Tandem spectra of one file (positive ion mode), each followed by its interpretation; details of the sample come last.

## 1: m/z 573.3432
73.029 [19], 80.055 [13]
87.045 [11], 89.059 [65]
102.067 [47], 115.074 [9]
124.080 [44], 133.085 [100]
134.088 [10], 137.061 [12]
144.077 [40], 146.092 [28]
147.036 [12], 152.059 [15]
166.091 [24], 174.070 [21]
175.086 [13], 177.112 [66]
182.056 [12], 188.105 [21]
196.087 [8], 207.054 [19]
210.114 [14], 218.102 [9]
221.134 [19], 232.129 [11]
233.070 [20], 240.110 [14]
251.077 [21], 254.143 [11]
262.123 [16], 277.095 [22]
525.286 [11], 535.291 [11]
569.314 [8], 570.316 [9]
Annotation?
Fragments with one fitting formula: 89.059 C4H9O2+. Formula: undetermined. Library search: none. RT = 4.9 min

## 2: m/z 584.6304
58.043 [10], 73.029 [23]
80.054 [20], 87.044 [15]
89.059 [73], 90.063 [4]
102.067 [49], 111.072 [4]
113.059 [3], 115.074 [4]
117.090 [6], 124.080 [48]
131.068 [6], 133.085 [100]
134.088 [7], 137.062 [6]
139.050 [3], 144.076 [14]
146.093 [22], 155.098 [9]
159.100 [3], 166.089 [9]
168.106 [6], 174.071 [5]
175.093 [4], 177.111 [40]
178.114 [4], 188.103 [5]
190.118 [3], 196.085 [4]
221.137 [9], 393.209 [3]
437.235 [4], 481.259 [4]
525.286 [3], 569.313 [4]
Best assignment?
Fragments with one fitting formula: 89.059 C4H9O2+, 87.044 C4H7O2+, 73.029 C3H5O2+. Formula: undetermined. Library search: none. RT = 4.9 min

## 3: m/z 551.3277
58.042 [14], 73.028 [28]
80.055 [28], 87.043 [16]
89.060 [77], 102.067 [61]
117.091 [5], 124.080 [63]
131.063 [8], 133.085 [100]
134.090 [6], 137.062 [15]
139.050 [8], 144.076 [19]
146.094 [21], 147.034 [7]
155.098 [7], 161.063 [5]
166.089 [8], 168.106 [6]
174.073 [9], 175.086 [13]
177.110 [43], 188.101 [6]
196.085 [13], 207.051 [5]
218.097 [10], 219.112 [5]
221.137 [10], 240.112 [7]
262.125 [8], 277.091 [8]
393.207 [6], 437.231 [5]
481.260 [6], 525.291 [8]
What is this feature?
Fragments with one fitting formula: 89.060 C4H9O2+, 87.043 C4H7O2+, 73.028 C3H5O2+. Formula: undetermined. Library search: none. RT = 4.9 min

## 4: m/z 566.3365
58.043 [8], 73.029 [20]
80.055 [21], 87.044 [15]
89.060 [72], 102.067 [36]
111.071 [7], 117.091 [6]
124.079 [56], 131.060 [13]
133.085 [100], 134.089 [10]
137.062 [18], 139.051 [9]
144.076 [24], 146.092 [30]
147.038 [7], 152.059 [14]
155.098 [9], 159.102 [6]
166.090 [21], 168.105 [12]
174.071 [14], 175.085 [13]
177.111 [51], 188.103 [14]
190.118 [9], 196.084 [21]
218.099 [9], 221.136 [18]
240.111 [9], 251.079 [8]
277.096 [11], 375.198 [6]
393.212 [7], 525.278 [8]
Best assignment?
Fragments with one fitting formula: 89.060 C4H9O2+, 87.044 C4H7O2+, 73.029 C3H5O2+. Formula: undetermined. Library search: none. RT = 4.9 min

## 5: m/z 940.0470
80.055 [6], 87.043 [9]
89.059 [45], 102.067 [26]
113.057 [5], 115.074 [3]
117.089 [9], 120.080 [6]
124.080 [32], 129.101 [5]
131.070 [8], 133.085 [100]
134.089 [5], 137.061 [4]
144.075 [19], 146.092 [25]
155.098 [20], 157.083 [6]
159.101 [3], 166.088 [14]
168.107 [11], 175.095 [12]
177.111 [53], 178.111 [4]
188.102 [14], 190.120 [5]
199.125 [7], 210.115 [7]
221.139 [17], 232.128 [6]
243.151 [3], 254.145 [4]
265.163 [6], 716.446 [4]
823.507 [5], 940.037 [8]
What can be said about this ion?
Fragments with one fitting formula: 120.080 C8H10N+, 89.059 C4H9O2+, 87.043 C4H7O2+. Formula: undetermined. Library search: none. RT = 4.9 min

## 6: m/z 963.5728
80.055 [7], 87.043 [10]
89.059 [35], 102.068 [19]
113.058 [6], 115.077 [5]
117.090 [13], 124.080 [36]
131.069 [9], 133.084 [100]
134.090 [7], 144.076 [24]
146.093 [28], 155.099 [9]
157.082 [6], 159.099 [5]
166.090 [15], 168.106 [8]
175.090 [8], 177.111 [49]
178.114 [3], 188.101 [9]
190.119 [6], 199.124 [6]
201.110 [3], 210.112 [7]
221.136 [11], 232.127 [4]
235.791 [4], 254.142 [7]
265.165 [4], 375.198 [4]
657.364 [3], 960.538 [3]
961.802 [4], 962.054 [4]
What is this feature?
Fragments with one fitting formula: 89.059 C4H9O2+, 87.043 C4H7O2+. Formula: undetermined. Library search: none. RT = 4.9 min

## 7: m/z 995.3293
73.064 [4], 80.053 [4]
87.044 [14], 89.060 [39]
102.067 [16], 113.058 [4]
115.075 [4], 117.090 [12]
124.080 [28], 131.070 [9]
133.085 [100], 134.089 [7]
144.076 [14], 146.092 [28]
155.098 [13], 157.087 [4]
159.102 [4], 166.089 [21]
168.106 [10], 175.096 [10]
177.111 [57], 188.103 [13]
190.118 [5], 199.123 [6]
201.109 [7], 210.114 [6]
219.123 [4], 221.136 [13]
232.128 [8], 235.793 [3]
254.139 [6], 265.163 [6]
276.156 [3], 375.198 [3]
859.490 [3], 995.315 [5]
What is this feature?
Fragments with one fitting formula: 89.060 C4H9O2+, 87.044 C4H7O2+. Formula: undetermined. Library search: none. RT = 4.9 min

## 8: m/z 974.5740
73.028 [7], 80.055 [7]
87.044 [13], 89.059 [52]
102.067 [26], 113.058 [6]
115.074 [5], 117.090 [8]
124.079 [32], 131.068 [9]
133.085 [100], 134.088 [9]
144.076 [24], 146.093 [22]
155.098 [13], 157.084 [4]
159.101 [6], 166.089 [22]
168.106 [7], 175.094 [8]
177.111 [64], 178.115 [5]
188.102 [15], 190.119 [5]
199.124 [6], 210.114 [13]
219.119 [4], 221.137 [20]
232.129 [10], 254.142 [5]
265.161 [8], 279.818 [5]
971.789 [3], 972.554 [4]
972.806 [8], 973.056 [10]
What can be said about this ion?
Fragments with one fitting formula: 89.059 C4H9O2+, 87.044 C4H7O2+, 73.028 C3H5O2+. Formula: undetermined. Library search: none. RT = 4.9 min

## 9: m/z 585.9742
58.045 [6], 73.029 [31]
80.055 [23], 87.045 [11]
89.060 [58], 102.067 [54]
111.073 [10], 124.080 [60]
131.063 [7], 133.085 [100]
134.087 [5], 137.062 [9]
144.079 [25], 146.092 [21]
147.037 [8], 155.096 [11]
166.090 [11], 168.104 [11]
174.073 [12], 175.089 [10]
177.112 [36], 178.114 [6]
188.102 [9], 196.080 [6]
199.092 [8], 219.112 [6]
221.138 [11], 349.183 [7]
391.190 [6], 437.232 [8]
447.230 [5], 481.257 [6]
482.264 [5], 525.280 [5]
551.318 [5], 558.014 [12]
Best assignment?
Fragments with one fitting formula: 73.029 C3H5O2+. Formula: undetermined. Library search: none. RT = 5.0 min

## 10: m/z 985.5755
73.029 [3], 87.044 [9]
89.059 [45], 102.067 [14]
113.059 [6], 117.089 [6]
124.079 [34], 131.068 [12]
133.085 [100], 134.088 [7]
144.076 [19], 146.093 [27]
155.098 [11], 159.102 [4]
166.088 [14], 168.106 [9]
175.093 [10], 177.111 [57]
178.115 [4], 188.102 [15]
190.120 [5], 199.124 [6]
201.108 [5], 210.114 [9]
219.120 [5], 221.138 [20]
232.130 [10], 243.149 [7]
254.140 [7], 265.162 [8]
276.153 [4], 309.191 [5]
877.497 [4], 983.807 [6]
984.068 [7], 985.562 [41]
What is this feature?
Fragments with one fitting formula: 113.059 C6H9O2+, 89.059 C4H9O2+, 87.044 C4H7O2+. Formula: undetermined. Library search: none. RT = 4.9 min

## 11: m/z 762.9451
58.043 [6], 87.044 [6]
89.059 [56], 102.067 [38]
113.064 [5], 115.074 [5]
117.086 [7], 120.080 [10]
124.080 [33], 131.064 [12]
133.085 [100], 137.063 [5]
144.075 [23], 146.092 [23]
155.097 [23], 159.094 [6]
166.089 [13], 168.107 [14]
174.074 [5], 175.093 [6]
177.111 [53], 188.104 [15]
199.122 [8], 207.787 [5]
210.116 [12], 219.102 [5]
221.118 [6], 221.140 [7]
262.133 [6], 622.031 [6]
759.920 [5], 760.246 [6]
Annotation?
Fragments with one fitting formula: 120.080 C8H10N+, 89.059 C4H9O2+, 87.044 C4H7O2+. Formula: undetermined. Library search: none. RT = 5.0 min

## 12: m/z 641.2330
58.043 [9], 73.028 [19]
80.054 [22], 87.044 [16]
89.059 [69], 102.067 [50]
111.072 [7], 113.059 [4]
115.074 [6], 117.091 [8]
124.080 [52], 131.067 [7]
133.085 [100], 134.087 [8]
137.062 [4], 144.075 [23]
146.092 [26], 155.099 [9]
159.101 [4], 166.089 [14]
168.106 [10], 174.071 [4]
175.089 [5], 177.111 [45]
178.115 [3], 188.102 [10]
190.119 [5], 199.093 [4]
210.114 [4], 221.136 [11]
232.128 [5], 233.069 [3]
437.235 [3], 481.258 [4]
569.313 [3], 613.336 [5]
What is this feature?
Fragments with one fitting formula: 89.059 C4H9O2+, 87.044 C4H7O2+, 73.028 C3H5O2+. Formula: undetermined. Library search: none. RT = 4.9 min

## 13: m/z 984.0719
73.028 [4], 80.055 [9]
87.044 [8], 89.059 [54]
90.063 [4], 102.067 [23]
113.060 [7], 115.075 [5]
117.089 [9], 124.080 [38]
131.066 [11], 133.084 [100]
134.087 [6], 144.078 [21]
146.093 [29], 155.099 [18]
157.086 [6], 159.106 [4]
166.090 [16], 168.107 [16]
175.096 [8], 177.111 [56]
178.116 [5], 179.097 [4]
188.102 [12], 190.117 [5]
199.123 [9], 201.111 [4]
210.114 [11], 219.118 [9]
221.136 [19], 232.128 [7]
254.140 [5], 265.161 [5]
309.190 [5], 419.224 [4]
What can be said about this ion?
Fragments with one fitting formula: 113.060 C6H9O2+, 89.059 C4H9O2+, 87.044 C4H7O2+. Formula: undetermined. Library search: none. RT = 4.9 min

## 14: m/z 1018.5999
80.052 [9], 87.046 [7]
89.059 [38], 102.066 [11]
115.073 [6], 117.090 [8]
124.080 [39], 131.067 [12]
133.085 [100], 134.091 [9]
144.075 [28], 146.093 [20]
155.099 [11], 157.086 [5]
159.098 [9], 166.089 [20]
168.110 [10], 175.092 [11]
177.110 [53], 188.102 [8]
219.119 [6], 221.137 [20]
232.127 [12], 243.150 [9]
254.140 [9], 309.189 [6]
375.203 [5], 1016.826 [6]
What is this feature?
Fragments with one fitting formula: 89.059 C4H9O2+. Formula: undetermined. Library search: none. RT = 4.9 min

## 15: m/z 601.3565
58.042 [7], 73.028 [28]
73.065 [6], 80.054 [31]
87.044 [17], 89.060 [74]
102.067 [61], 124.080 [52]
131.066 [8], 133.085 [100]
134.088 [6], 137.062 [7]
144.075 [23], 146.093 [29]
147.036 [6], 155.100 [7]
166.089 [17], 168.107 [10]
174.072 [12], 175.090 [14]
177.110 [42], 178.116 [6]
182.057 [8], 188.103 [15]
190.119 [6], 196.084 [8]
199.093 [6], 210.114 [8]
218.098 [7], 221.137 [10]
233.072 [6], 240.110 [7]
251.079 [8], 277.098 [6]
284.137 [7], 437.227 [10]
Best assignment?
Fragments with one fitting formula: 89.060 C4H9O2+, 87.044 C4H7O2+, 73.028 C3H5O2+. Formula: undetermined. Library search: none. RT = 5.0 min

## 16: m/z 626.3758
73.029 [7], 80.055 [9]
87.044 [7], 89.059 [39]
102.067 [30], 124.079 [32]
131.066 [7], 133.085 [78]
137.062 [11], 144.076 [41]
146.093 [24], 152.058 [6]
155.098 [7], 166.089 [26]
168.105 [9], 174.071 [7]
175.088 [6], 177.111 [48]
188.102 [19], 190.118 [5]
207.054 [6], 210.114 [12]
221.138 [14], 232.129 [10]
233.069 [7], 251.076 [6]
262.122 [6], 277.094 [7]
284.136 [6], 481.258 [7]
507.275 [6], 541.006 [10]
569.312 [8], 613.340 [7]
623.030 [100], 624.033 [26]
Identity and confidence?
Fragments with one fitting formula: 89.059 C4H9O2+, 87.044 C4H7O2+. Formula: undetermined. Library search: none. RT = 4.9 min

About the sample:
Organism: Homo sapiens
Instrument: impact
Material: intestinal biopsy
Clinical group: inflammatory bowel disease
